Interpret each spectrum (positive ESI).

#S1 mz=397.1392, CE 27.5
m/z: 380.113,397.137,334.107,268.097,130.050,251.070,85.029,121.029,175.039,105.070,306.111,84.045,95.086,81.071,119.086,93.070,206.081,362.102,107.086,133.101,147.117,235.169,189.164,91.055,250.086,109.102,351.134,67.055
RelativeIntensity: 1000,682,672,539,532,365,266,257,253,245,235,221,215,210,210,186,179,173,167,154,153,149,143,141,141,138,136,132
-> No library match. Candidate ion formulas, none certain: C21H21N2O6+, score 0.88; C13H25N4O8S+, score 0.08. If right, neutral C21H20N2O6, [M+H]+. Under C21H21N2O6+: peaks explained: 380.113 C21H18NO6+, 362.102 C21H16NO5+, 351.134 C20H19N2O4+, 334.107 C20H16NO4+, 268.097 C16H14NO3+, 251.070 C16H11O3+, 250.086 C16H12NO2+, 206.081 C11H12NO3+, 175.039 C10H7O3+, 147.117 C11H15+, 133.101 C10H13+, 130.050 C5H8NO3+, 121.029 C7H5O2+, 119.086 C9H11+, 109.102 C8H13+, 107.086 C8H11+, 105.070 C8H9+, 95.086 C7H11+, 93.070 C7H9+, 91.055 C7H7+, 85.029 C4H5O2+, 84.045 C4H6NO+, 81.071 C6H9+, 67.055 C5H7+. Mass differences fit NH3 to 380.113, H2O + NH3 to 362.102, CH2O2 to 351.134, C5H7NO3 to 268.097.

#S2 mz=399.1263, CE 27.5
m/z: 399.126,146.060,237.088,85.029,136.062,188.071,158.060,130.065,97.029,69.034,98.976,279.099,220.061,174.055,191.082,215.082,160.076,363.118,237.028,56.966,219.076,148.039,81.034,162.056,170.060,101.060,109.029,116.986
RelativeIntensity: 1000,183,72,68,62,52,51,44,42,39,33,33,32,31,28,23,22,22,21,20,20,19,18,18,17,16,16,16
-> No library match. No formula scored well. Small ions: 148.039 C8H6NO2+, 136.062 C5H6N5+, 130.065 C9H8N+, 109.029 C6H5O2+, 101.060 C5H9O2+, 97.029 C5H5O2+. Commonly read as 136.062 (protonated adenine), 130.065 (indole methylene), though other structures fit.

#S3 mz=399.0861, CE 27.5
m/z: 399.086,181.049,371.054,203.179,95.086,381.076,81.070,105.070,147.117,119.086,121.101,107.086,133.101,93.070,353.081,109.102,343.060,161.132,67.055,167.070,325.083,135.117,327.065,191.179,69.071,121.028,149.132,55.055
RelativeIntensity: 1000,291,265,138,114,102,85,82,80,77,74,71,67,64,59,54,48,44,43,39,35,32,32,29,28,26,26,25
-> Best ion formula, uncertain: C24H15O6+.

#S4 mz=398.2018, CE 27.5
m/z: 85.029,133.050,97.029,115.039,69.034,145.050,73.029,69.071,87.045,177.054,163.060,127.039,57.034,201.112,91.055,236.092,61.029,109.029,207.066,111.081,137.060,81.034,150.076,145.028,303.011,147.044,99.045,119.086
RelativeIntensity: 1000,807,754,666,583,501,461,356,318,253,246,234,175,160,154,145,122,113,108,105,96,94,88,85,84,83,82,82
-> Tentatively 3-Methyl-3-butenyl apiosyl-(1->6)-glucoside, C=C(C)CCOC1OC(COC2OCC(O)(CO)C2O)C(O)C(O)C1O or a related isomer (C16H28O10, [M+NH4]+). (p = 0.50).
Possible structures for C16H28O10 [M+NH4]+ (probability): 3-Methyl-3-butenyl apiosyl-(1->6)-glucoside, C=C(C)CCOC1OC(COC2OCC(O)(CO)C2O)C(O)C(O)C1O (0.10); not listed (0.90)
Annotated peaks: 57.034: C3H5O+; 61.029: C2H5O2+; 69.034: C4H5O+; 69.071: C5H9+; 73.029: C3H5O2+; 81.034: C5H5O+; 85.029: C4H5O2+; 87.045: C4H7O2+; 91.055: C7H7+; 97.029: C5H5O2+; 99.045: C5H7O2+; 109.029: C6H5O2+; 111.081: C7H11O+; 115.039: C5H7O3+; 119.086: C9H11+; 127.039: C6H7O3+; 133.050: C5H9O4+; 137.060: C8H9O2+; 145.028: C9H5O2+; 145.050: C6H9O4+; 147.044: C9H7O2+; 150.076: C5H12NO4+; 163.060: C6H11O5+; 177.054: C10H9O3+; 201.112: C10H17O4+; 207.066: C11H11O4+

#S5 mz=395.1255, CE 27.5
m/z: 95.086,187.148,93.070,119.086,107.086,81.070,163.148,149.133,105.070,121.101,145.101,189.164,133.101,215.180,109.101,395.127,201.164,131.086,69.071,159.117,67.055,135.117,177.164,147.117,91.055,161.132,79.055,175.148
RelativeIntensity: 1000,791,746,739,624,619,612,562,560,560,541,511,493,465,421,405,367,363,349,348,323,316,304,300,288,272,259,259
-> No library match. Candidate ion formulas, none certain: C20H24ClO6+, score 0.15. Small ions: 163.148 C12H19+, 161.132 C12H17+, 159.117 C12H15+, 149.133 C11H17+, 147.117 C11H15+, 145.101 C11H13+, 135.117 C10H15+, 133.101 C10H13+, 131.086 C10H11+, 121.101 C9H13+, 119.086 C9H11+, 109.101 C8H13+, 107.086 C8H11+, 105.070 C8H9+, 95.086 C7H11+, 93.070 C7H9+.

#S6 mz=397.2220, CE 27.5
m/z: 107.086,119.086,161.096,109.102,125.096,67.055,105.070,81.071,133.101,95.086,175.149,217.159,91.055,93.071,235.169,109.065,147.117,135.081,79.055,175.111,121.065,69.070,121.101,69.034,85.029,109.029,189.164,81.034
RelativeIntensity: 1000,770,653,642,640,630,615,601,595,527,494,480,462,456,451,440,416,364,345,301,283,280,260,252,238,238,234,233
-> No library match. No formula scored well. Mass differences fit C6H10O5 to 235.169, C6H12O6 to 217.159. Small ions: 161.096 C11H13O+, 147.117 C11H15+, 135.081 C9H11O+, 133.101 C10H13+, 125.096 C8H13O+, 121.101 C9H13+, 121.065 C8H9O+, 119.086 C9H11+, 109.102 C8H13+, 109.065 C7H9O+, 109.029 C6H5O2+, 107.086 C8H11+, 105.070 C8H9+, 95.086 C7H11+, 85.029 C4H5O2+, 79.055 C6H7+.

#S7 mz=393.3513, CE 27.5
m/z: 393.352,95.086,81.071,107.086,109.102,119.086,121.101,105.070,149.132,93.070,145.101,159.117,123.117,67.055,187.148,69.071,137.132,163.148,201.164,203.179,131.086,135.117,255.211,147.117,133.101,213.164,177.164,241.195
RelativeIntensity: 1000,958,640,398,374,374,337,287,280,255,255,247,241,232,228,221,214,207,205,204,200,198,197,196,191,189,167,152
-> Best ion formula, uncertain: C29H45+. (p = 0.74).
Annotated peaks: 67.055: C5H7+; 69.071: C5H9+; 81.071: C6H9+; 93.070: C7H9+; 95.086: C7H11+; 105.070: C8H9+; 107.086: C8H11+; 109.102: C8H13+; 119.086: C9H11+; 121.101: C9H13+; 123.117: C9H15+; 131.086: C10H11+; 133.101: C10H13+; 135.117: C10H15+; 137.132: C10H17+; 145.101: C11H13+; 147.117: C11H15+; 149.132: C11H17+; 159.117: C12H15+; 163.148: C12H19+; 177.164: C13H21+; 187.148: C14H19+; 201.164: C15H21+; 203.179: C15H23+; 213.164: C16H21+; 241.195: C18H25+; 255.211: C19H27+; 393.352: C29H45+ precursor

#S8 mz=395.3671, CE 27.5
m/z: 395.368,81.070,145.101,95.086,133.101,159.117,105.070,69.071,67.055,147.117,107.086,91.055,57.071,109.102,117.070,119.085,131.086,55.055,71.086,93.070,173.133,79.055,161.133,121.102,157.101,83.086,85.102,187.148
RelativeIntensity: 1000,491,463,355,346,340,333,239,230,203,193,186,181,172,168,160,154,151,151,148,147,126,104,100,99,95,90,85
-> Ion C29H47+, likely [M+H-2H2O]+ of C29H50O2; structure open. Class: Steroids and steroid derivatives. (p = 0.86).
Annotated peaks: 55.055: C4H7+; 57.071: C4H9+; 67.055: C5H7+; 69.071: C5H9+; 71.086: C5H11+; 79.055: C6H7+; 81.070: C6H9+; 83.086: C6H11+; 85.102: C6H13+; 91.055: C7H7+; 93.070: C7H9+; 95.086: C7H11+; 105.070: C8H9+; 107.086: C8H11+; 109.102: C8H13+; 117.070: C9H9+; 119.085: C9H11+; 121.102: C9H13+; 131.086: C10H11+; 133.101: C10H13+; 145.101: C11H13+; 147.117: C11H15+; 157.101: C12H13+; 159.117: C12H15+; 161.133: C12H17+; 173.133: C13H17+; 187.148: C14H19+; 395.368: C29H47+ precursor

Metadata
Study organism: Carya illinoinensis
Acquired on: Q Exactive
Project: Reference metabolome of Carya illinoinensis, several tissues, redundant spectra removed
